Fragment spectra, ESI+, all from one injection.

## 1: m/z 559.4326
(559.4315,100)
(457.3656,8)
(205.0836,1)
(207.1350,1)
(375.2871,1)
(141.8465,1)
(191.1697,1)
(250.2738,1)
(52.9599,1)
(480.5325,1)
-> Tentative composition C33H60NaO5+. tR 12.4 min.
Peak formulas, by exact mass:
207.1350 C11H20NaO2+
375.2871 C24H39O3+ (C9H21NaO2 lost)
457.3656 C30H49O3+ (C3H11NaO2 lost)
559.4315 C33H60NaO5+ precursor

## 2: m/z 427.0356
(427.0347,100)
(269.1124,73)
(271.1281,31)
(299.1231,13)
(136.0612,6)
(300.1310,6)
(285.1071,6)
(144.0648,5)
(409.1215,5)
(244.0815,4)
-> Low-mass fragments fit 144.0648 C6H10NO3+, 136.0612 C5H6N5+. tR 1.8 min.

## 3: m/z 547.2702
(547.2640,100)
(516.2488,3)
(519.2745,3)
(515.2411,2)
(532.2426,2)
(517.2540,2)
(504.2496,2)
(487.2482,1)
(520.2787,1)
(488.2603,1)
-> Precursor loses CO to 519.2745, CH4O to 515.2411, C2H4O2 to 487.2482. tR 11.2 min.

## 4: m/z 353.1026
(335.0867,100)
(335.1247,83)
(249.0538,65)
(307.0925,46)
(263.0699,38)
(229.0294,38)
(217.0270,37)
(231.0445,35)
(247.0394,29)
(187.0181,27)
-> Unknown. tR 0.9 min.

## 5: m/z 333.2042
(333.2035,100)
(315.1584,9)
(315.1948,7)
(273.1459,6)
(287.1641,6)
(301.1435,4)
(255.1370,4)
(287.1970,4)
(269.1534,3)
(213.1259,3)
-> Tentative composition C20H29O4+. A better scan would help confirm this. tR 7.4 min.
Peak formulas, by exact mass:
213.1259 C15H17O+ (C5H12O3 lost)
255.1370 C17H19O2+ (C3H10O2 lost)
269.1534 C18H21O2+ (C2H8O2 lost)
315.1948 C20H27O3+ (H2O lost)
333.2035 C20H29O4+ precursor

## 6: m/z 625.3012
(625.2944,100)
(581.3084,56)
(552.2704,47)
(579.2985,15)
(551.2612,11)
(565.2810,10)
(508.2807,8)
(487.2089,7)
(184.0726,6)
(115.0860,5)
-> Precursor loses CO2 to 581.3084. Low-mass fragments fit 115.0860 C5H11N2O+. Ranked ion formulas (unconfirmed): C36H41N4O6+, score 0.25. tR 10.2 min.

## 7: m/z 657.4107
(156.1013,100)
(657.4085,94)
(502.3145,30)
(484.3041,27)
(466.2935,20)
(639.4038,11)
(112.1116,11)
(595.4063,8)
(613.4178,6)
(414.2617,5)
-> Low-mass fragments fit 156.1013 C8H14NO2+, 112.1116 C7H14N+. tR 6.3 min.

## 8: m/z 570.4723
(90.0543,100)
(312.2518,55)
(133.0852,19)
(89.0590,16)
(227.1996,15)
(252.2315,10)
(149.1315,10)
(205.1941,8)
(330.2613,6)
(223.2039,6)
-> Tentative composition C33H64NO6+. tR 12.0 min.
Peak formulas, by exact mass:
149.1315 C11H17+
205.1941 C15H25+
223.2039 C15H27O+
227.1996 C14H27O2+
252.2315 C16H30NO+
312.2518 C18H34NO3+
330.2613 C18H36NO4+

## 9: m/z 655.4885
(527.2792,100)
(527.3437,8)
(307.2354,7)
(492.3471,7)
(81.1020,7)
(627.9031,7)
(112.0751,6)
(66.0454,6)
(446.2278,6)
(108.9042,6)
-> The ion is C36H67N2O8+. This ion alone may not settle the call. Some main peaks are unassigned, so the spectrum may be mixed. tR 7.9 min.

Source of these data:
Source given for the study: environmental samples
Mass spectrometer: LTQ Orbitrap Elite
Material: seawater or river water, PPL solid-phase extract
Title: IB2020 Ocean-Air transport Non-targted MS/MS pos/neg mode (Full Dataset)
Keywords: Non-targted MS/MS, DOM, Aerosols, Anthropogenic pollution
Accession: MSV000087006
